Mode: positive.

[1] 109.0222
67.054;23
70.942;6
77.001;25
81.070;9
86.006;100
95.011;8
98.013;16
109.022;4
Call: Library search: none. Formula: undetermined. RT 6.0 min.

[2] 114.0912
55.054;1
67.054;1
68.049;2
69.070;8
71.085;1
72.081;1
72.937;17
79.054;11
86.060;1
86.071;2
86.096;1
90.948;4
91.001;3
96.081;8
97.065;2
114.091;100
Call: Main product ions: 97.065 C6H9O+, 96.081 C6H10N+, 79.054 C6H7+, 69.070 C5H9+, 68.049 C4H6N+, 55.054 C4H7+. Ion C6H12NO+, likely [M+H]+ of C6H11NO; structure open. RT 6.0 min.
Structure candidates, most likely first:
Caprolactam, OC1=NCCCCC1 as [M+H]+: 34%
Aminocaproic acid, NCCCCCC(=O)O as [M+H-H2O]+: 4%
other: 62%

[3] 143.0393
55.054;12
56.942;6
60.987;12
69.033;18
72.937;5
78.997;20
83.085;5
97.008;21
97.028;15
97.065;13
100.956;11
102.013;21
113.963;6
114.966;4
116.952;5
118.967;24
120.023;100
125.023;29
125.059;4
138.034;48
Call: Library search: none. Formula: undetermined. Small ions: 97.065 C6H9O+, 69.033 C4H5O+. RT 6.0 min.

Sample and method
Mass spectrometer: Q Exactive
Method: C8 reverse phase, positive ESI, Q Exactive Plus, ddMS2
Run type: pooled QC
Title: Mice GIMap Stomach Positive
MassIVE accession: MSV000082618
